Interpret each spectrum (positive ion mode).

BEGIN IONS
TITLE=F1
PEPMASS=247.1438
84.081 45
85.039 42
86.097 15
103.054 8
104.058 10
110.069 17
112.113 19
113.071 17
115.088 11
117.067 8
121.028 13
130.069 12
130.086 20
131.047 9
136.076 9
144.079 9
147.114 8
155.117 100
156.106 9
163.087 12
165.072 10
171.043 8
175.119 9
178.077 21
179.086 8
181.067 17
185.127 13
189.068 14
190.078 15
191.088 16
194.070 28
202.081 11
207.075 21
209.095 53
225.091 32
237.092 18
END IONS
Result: Tentative composition C14H19N2O2+. This ion alone may not settle the call. Retention 2.5 min.

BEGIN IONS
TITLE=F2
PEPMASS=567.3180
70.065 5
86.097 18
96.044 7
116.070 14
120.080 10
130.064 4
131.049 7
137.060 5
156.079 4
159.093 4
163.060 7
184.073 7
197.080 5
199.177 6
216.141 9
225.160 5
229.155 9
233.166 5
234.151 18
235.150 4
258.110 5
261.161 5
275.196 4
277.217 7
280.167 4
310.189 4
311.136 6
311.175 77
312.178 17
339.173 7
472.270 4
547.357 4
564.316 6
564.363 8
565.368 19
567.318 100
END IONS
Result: Low-mass fragments fit 120.080 C8H10N+, 116.070 C5H10NO2+, 86.097 C5H12N+, 70.065 C4H8N+. Retention 4.4 min.

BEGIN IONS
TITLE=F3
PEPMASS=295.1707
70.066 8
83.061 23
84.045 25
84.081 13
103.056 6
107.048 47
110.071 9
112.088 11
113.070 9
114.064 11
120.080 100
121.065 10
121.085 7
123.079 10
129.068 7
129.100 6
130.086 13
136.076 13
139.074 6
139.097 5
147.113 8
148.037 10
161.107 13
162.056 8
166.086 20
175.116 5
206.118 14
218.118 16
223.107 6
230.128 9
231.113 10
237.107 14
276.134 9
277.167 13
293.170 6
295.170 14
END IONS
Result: Low-mass fragments fit 84.081 C5H10N+, 84.045 C4H6NO+, 83.061 C4H7N2+. Often a marker: 84.045 (glutamate or glutamine fragment); isomers are possible. Retention 1.3 min.

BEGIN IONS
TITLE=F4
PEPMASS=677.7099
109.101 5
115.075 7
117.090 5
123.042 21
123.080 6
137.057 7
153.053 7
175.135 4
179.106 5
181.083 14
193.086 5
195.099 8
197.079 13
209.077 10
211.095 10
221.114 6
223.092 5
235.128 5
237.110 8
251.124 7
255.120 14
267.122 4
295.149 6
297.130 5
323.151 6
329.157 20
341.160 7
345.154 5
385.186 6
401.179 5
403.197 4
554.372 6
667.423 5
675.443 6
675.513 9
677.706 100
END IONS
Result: Low-mass fragments fit 115.075 C6H11O2+, 109.101 C8H13+. Retention 9.6 min.

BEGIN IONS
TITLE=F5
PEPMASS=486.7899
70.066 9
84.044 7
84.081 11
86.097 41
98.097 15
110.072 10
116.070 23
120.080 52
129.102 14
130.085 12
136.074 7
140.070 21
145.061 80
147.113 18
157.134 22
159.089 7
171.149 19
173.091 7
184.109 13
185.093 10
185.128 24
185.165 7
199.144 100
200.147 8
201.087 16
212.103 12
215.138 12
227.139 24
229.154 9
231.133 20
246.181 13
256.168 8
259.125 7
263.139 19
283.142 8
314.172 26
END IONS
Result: Low-mass fragments fit 173.091 C7H13N2O3+, 157.134 C8H17N2O+, 129.102 C6H13N2O+, 120.080 C8H10N+, 116.070 C5H10NO2+, 98.097 C6H12N+, 86.097 C5H12N+, 84.081 C5H10N+, 84.044 C4H6NO+. Often a marker: 120.080 (phenylalanine immonium), 86.097 (leucine or isoleucine immonium); isomers are possible. Retention 3.5 min.

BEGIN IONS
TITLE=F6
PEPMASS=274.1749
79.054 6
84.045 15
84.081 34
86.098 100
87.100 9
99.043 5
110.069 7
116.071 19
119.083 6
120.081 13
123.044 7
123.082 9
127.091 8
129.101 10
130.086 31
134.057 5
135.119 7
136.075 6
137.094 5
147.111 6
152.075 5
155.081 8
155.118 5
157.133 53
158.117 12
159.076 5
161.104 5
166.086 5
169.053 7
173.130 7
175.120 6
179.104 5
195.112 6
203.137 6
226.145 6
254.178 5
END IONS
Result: Tentative composition C12H24N3O4+. This ion alone may not settle the call. Estimated probability 0.65. Retention 0.7 min.
Peaks: m/z 79.054 C6H7+ (C6H17N3O4 lost) | m/z 84.081 C5H10N+ (C7H14N2O4 lost) | m/z 116.071 C5H10NO2+ (C7H14N2O2 lost) | m/z 120.081 C8H10N+ (C4H14N2O4 lost) | m/z 123.044 C7H7O2+ (C5H17N3O2 lost) | m/z 129.101 C6H13N2O+ (C6H11NO3 lost) | m/z 130.086 C6H12NO2+ (C6H12N2O2 lost) | m/z 136.075 C8H10NO+ (C4H14N2O3 lost) | m/z 155.081 C7H11N2O2+ (C5H13NO2 lost) | m/z 155.118 C8H15N2O+ (C4H9NO3 lost) | m/z 157.133 C8H17N2O+ (C4H7NO3 lost) | m/z 158.117 C8H16NO2+ (C4H8N2O2 lost) | m/z 159.076 C6H11N2O3+ (C6H13NO lost) | m/z 166.086 C9H12NO2+ (C3H12N2O2 lost) | m/z 195.112 C10H15N2O2+ (C2H9NO2 lost)

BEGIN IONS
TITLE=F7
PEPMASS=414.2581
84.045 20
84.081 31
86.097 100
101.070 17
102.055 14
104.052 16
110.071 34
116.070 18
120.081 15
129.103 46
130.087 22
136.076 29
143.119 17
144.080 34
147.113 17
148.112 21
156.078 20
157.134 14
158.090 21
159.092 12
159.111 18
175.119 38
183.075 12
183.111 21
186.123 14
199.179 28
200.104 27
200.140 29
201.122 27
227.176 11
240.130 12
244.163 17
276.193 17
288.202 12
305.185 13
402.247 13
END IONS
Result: Low-mass fragments fit 159.092 C10H11N2+, 157.134 C8H17N2O+, 148.112 C10H14N+, 144.080 C10H10N+, 143.119 C7H15N2O+, 136.076 C8H10NO+, 129.103 C6H13N2O+, 120.081 C8H10N+, 116.070 C5H10NO2+, 102.055 C4H8NO2+, 101.070 C4H9N2O+, 86.097 C5H12N+, 84.081 C5H10N+, 84.045 C4H6NO+. Often a marker: 136.076 (tyrosine immonium), 120.081 (phenylalanine immonium), 86.097 (leucine or isoleucine immonium); isomers are possible. Retention 3.0 min.

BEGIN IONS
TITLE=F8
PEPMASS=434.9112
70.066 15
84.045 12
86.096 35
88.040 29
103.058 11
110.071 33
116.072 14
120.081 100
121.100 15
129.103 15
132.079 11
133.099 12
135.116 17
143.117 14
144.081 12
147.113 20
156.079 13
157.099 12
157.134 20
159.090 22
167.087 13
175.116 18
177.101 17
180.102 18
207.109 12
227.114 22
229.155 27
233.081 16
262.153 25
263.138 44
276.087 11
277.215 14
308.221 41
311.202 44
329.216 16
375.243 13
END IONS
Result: Low-mass fragments fit 157.134 C8H17N2O+, 147.113 C6H15N2O2+, 144.081 C10H10N+, 135.116 C10H15+, 129.103 C6H13N2O+, 121.100 C9H13+, 120.081 C8H10N+, 88.040 C3H6NO2+, 86.096 C5H12N+, 84.045 C4H6NO+. Often a marker: 120.081 (phenylalanine immonium), 86.096 (leucine or isoleucine immonium); isomers are possible. Retention 3.7 min.

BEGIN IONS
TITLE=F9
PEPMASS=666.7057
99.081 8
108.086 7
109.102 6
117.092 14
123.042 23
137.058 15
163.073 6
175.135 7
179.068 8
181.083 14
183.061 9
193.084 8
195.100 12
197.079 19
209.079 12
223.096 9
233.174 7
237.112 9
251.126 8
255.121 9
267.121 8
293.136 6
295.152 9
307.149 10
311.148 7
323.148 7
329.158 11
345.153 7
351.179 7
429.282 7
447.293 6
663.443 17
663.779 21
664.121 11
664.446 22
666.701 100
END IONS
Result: Low-mass fragments fit 117.092 C6H13O2+, 109.102 C8H13+, 99.081 C6H11O+. Retention 9.6 min.

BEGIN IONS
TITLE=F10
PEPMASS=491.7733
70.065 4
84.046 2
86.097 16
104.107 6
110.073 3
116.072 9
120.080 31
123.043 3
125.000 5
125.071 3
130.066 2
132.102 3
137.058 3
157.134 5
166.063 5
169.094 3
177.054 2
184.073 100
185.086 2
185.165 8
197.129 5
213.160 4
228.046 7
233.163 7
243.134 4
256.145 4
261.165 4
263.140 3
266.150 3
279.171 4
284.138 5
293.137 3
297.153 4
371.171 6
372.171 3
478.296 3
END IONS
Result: Low-mass fragments fit 120.080 C8H10N+, 104.107 C5H14NO+, 86.097 C5H12N+. Often a marker: 120.080 (phenylalanine immonium); isomers are possible. Retention 4.1 min.

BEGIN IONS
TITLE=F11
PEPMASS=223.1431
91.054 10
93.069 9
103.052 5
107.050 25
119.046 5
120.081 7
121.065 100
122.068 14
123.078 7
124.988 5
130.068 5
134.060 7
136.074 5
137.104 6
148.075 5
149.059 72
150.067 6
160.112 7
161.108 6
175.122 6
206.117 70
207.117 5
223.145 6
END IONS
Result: Tentative composition C12H19N2O2+. A better scan would help confirm this. Estimated probability 0.66. Retention 1.0 min.
Peaks: m/z 91.054 C7H7+ (C5H12N2O2 lost) | m/z 107.050 C7H7O+ (C5H12N2O lost) | m/z 120.081 C8H10N+ (C4H9NO2 lost) | m/z 121.065 C8H9O+ (C4H10N2O lost) | m/z 134.060 C8H8NO+ (C4H11NO lost) | m/z 148.075 C9H10NO+ (C3H9NO lost) | m/z 149.059 C9H9O2+ (C3H10N2 lost) | m/z 160.112 C11H14N+ (CH5NO2 lost) | m/z 206.117 C12H16NO2+ (NH3 lost) | m/z 223.145 C12H19N2O2+ precursor

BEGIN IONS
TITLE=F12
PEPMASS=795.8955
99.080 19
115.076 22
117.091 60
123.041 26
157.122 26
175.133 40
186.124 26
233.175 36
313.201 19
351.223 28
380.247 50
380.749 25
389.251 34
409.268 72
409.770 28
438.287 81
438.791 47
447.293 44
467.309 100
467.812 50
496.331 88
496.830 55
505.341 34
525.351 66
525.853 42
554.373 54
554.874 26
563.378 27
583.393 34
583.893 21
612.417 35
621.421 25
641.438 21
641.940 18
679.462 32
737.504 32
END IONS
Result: Low-mass fragments fit 117.091 C6H13O2+, 115.076 C6H11O2+, 99.080 C6H11O+. Retention 9.6 min.

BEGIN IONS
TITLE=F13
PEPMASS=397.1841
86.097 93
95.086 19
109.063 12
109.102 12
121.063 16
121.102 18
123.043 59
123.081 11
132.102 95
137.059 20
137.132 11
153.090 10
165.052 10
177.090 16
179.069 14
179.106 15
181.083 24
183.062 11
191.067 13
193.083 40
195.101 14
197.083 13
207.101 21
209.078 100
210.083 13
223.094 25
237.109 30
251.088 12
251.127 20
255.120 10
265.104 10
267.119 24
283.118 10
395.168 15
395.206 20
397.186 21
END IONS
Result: Precursor loses C6H10O4 to 251.127. Low-mass fragments fit 137.132 C10H17+, 132.102 C6H14NO2+, 123.081 C8H11O+, 121.102 C9H13+, 109.102 C8H13+, 95.086 C7H11+, 86.097 C5H12N+. Often a marker: 86.097 (leucine or isoleucine immonium); isomers are possible. Retention 8.0 min.

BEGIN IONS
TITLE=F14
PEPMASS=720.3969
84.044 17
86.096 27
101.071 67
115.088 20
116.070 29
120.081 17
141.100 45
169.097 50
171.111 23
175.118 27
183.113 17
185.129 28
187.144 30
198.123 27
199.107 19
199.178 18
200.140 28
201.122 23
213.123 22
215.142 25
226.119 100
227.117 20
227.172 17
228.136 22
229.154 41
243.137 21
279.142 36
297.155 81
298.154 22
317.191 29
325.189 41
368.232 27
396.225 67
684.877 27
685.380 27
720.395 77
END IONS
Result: Low-mass fragments fit 120.081 C8H10N+, 116.070 C5H10NO2+, 101.071 C4H9N2O+, 86.096 C5H12N+, 84.044 C4H6NO+. Often a marker: 120.081 (phenylalanine immonium), 86.096 (leucine or isoleucine immonium), 84.044 (glutamate or glutamine fragment); isomers are possible. Retention 3.4 min.

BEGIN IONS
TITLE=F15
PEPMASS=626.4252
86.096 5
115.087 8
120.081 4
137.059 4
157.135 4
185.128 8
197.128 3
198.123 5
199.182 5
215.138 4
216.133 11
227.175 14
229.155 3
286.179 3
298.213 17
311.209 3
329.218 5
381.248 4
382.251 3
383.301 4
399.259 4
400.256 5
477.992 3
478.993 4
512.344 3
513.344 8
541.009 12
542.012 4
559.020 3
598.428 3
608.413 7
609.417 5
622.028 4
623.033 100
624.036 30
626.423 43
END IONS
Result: Low-mass fragments fit 115.087 C5H11N2O+, 86.096 C5H12N+. Retention 4.3 min.

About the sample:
Sample origin: Mus musculus
Acquired on: maXis
Preparation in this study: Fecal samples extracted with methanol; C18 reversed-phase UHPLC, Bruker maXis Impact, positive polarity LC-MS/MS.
Material: feces
Method: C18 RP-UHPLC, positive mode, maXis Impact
Extract: methanol
Dataset: SEED Mouse Fecal
Accession: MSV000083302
